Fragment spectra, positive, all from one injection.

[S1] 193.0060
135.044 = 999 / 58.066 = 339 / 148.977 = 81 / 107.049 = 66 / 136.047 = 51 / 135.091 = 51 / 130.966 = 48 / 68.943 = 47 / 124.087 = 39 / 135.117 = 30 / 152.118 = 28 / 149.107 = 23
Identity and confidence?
No confident match or formula. Elutes at 11.8 min.

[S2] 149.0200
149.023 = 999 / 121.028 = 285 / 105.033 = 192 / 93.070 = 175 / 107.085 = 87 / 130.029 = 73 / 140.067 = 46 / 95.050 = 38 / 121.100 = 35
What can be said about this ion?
Not annotated. Elutes at 6.0 min.

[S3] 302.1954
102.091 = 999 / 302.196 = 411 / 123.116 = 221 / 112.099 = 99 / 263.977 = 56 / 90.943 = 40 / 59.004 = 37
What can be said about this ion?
[M+H]+ of C15H27NO5; best candidate, uncertain: CC1(C)CC(OC(=O)CCC(=O)O)CC(C)(C)N1CCO. (p = 0.63). Elutes at 0.7 min.
Possible structures for C15H27NO5 [M+H]+ (probability): CC1(C)CC(OC(=O)CCC(=O)O)CC(C)(C)N1CCO (0.63); CC1(C)CC(O)CC(C)(C)N1CCOC(=O)CCC(=O)O (0.05); CCON1C(C)(C)CC(OC(=O)CCC(=O)O)CC1(C)C (0.04); CC(O)N1C(C)(C)CC(OC(=O)CCC(=O)O)CC1(C)C (0.03); none of these (0.25)
Peak formulas, by exact mass: 302.196 C15H28NO5+ precursor; 123.116 C9H15+ (loss of C6H13NO5); 102.091 C5H12NO+

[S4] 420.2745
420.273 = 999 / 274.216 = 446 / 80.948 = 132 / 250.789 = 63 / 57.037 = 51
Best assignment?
Tentative composition C24H38NO5+. (p = 0.83). Elutes at 4.1 min.
Peak formulas, by exact mass: 420.273 C24H38NO5+ precursor; 274.216 C18H28NO+ (loss of C6H10O4)

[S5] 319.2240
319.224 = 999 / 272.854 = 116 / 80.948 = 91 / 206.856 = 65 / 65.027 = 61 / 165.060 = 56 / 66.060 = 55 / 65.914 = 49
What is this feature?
Ion formula C18H32NaO3+; adduct and structure open. Another ion of the same compound would help confirm this. Elutes at 6.7 min.

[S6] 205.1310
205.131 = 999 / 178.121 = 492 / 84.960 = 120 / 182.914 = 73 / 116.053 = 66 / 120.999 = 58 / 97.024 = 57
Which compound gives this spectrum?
Tentative composition C10H18N2NaO+. (p = 0.77). Elutes at 3.4 min.
Peak formulas, by exact mass: 205.131 C10H18N2NaO+ precursor; 178.121 C9H17NNaO+ (loss of HCN)

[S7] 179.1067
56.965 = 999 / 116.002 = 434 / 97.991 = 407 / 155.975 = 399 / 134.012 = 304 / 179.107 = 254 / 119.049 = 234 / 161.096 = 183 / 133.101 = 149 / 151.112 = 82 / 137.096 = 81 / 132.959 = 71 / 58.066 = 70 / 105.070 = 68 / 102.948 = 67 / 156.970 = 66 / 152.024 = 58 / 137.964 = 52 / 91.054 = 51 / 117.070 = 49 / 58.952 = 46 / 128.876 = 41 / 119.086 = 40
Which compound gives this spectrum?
Tentative composition C11H15O2+. This spectrum alone may not be enough to confirm it. Some main peaks are unassigned, so the spectrum may be mixed. Elutes at 2.8 min.

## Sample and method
Instrument: Q Exactive
Run type: blank
Method: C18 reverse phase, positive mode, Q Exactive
Data set: ONR Primary - Rat - plasma
Accession: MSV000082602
